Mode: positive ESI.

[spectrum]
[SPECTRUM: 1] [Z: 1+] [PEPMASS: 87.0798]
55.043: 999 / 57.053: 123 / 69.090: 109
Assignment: Ion formula C5H11O+; adduct and structure open. A better scan would help confirm this. Much of the strong signal is not assigned to this ion. Eluted at 12.0 min.

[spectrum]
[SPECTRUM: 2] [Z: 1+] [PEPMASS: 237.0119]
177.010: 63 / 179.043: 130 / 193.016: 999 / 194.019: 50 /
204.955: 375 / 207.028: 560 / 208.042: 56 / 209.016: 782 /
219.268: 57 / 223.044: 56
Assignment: Likely inorganic or metal-containing ion. A better scan would help confirm this. Eluted at 12.0 min.

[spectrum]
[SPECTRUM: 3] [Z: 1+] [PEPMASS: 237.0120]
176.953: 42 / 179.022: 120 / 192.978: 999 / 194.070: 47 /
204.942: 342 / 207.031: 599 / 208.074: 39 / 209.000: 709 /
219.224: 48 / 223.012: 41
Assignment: Likely inorganic or metal-containing ion. Eluted at 12.1 min.

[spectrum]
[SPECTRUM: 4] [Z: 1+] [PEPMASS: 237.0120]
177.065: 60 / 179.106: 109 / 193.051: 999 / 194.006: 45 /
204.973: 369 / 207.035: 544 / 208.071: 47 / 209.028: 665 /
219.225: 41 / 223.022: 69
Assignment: Likely inorganic or metal-containing ion. A better scan would help confirm this. Eluted at 12.1 min.

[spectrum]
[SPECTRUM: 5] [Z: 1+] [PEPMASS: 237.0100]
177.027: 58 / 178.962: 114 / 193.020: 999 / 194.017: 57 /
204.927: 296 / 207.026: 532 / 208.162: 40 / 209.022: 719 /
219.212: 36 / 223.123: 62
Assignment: Likely inorganic or metal-containing ion. A better scan would help confirm this. Eluted at 12.1 min.

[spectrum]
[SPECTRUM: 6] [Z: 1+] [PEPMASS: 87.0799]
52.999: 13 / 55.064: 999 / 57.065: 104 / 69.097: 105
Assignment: Ion formula probably C5H11O+. A better scan would help confirm this. Much of the strong signal is not assigned to this ion. Eluted at 12.1 min.

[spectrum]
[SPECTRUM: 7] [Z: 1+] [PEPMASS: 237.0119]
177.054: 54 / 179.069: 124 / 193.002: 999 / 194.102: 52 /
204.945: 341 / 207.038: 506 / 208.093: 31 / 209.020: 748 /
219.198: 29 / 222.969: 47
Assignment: Likely inorganic or metal-containing ion. A better scan would help confirm this. Eluted at 12.1 min.

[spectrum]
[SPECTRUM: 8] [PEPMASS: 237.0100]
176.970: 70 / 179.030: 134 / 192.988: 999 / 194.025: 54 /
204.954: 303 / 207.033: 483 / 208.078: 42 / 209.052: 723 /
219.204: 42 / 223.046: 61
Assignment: Likely inorganic or metal-containing ion. A better scan would help confirm this. Eluted at 12.1 min.

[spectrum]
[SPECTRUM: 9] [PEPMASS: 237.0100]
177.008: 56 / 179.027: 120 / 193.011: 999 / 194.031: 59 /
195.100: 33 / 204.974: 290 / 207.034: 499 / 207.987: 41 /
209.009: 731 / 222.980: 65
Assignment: Likely inorganic or metal-containing ion. A better scan would help confirm this. Eluted at 12.2 min.

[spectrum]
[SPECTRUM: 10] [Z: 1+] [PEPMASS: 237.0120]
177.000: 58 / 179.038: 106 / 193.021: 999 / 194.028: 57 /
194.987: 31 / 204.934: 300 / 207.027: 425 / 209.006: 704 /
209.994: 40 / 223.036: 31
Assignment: Likely inorganic or metal-containing ion. A better scan would help confirm this. Eluted at 12.2 min.

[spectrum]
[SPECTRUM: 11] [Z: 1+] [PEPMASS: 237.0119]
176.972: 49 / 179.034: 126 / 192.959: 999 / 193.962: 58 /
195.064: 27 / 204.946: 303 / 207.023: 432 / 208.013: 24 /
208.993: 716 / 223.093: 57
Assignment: Likely inorganic or metal-containing ion. A better scan would help confirm this. Eluted at 12.2 min.

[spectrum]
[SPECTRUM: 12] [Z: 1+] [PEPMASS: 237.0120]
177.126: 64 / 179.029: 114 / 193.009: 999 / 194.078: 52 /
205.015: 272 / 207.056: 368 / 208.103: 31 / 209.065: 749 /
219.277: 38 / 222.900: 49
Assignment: Likely inorganic or metal-containing ion. A better scan would help confirm this. Eluted at 12.3 min.

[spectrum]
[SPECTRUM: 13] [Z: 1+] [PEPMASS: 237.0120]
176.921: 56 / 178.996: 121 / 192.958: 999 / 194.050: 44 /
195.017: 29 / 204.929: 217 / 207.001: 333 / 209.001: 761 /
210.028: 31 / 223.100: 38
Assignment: Likely inorganic or metal-containing ion. A better scan would help confirm this. Eluted at 12.4 min.

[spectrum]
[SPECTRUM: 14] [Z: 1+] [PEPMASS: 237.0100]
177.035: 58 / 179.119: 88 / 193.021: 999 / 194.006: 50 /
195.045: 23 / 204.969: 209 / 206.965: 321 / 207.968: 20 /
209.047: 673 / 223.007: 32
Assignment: Likely inorganic or metal-containing ion. A better scan would help confirm this. Eluted at 12.5 min.

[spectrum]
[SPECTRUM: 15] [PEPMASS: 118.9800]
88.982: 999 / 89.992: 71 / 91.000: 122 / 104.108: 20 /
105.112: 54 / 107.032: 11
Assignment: Likely inorganic or metal-containing ion. A better scan would help confirm this. Eluted at 12.5 min.

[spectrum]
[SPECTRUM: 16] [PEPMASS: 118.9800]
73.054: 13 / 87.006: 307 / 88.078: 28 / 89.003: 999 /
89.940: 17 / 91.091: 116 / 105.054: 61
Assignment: Likely inorganic or metal-containing ion. A better scan would help confirm this. Eluted at 12.5 min.

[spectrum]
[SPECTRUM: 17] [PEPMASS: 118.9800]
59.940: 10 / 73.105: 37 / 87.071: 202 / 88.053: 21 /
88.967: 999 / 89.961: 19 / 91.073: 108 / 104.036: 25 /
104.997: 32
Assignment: Likely inorganic or metal-containing ion. A better scan would help confirm this. Eluted at 12.5 min.

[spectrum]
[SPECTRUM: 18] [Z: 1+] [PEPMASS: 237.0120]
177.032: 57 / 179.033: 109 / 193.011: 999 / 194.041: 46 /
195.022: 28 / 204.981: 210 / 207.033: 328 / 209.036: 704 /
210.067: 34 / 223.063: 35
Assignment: Likely inorganic or metal-containing ion. A better scan would help confirm this. Eluted at 12.6 min.

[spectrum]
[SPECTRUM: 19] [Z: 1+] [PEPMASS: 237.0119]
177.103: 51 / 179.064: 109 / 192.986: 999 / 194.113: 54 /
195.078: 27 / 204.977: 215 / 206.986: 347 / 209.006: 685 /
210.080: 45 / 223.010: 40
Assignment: Likely inorganic or metal-containing ion. Eluted at 12.6 min.

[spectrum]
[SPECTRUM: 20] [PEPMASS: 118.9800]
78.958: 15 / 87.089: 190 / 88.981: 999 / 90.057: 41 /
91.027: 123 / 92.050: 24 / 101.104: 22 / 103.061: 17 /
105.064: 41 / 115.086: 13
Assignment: Likely inorganic or metal-containing ion. A better scan would help confirm this. Eluted at 12.6 min.

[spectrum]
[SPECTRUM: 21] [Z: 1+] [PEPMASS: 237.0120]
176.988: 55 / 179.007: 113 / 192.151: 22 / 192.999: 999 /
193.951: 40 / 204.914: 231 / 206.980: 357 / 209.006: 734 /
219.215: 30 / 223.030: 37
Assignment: Likely inorganic or metal-containing ion. A better scan would help confirm this. Eluted at 12.6 min.

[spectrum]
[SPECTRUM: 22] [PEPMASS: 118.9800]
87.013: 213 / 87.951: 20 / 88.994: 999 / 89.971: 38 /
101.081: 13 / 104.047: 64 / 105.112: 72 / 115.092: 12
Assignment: Likely inorganic or metal-containing ion. A better scan would help confirm this. Eluted at 12.6 min.

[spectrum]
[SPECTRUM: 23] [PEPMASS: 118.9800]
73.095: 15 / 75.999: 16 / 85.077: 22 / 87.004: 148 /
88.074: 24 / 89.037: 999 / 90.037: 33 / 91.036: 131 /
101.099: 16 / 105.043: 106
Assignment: Likely inorganic or metal-containing ion. A better scan would help confirm this. Eluted at 12.6 min.

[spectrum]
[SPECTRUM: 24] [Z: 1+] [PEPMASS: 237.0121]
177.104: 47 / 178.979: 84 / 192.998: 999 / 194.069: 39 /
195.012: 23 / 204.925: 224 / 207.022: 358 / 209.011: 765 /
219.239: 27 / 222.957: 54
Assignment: Likely inorganic or metal-containing ion. A better scan would help confirm this. Eluted at 12.6 min.

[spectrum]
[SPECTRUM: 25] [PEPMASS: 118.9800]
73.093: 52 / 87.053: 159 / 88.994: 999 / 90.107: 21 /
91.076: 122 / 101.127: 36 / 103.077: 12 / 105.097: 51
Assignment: Likely inorganic or metal-containing ion. A better scan would help confirm this. Eluted at 12.6 min.

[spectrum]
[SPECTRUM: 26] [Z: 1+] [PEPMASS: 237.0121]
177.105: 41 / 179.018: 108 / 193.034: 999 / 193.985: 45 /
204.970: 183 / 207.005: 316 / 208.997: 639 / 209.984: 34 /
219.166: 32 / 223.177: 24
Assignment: Likely inorganic or metal-containing ion. A better scan would help confirm this. Eluted at 12.6 min.

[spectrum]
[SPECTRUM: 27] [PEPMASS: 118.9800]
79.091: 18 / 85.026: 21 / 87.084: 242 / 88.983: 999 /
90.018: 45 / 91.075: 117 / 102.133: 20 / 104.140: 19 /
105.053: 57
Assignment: Likely inorganic or metal-containing ion. A better scan would help confirm this. Eluted at 12.6 min.

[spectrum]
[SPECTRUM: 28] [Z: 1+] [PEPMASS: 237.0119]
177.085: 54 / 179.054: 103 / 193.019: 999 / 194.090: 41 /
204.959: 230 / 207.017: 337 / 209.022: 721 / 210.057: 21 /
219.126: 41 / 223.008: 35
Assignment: Likely inorganic or metal-containing ion. A better scan would help confirm this. Eluted at 12.6 min.

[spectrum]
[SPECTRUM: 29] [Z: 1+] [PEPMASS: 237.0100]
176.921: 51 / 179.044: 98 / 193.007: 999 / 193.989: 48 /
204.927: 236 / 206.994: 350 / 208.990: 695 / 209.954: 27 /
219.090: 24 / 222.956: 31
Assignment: Likely inorganic or metal-containing ion. A better scan would help confirm this. Eluted at 12.7 min.

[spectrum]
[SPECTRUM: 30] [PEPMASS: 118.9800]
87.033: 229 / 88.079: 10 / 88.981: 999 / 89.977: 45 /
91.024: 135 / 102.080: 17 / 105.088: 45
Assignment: Likely inorganic or metal-containing ion. A better scan would help confirm this. Eluted at 12.7 min.

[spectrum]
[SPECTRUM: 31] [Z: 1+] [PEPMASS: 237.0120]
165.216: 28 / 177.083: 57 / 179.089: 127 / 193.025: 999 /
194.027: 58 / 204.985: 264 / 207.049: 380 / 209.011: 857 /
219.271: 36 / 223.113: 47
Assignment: Likely inorganic or metal-containing ion. A better scan would help confirm this. Eluted at 12.7 min.

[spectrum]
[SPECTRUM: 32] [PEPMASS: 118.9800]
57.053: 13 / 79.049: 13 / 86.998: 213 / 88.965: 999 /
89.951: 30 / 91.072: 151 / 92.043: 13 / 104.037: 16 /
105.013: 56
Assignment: Likely inorganic or metal-containing ion. A better scan would help confirm this. Eluted at 12.7 min.

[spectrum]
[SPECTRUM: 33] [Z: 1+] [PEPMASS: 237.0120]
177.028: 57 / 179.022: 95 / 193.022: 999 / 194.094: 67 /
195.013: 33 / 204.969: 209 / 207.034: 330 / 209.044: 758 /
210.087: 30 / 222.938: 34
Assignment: Likely inorganic or metal-containing ion. A better scan would help confirm this. Eluted at 12.7 min.

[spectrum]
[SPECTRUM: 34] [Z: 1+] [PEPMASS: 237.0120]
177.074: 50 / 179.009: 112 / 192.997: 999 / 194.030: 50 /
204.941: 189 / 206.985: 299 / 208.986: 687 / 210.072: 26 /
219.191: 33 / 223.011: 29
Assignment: Likely inorganic or metal-containing ion. A better scan would help confirm this. Eluted at 12.7 min.

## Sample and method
Source: Homo sapiens
MS platform: LTQ Orbitrap Velos (Thermo Scientific)
Preparation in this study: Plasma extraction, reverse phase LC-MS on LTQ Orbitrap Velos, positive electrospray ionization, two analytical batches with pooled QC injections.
This injection: material: maternal plasma
Project: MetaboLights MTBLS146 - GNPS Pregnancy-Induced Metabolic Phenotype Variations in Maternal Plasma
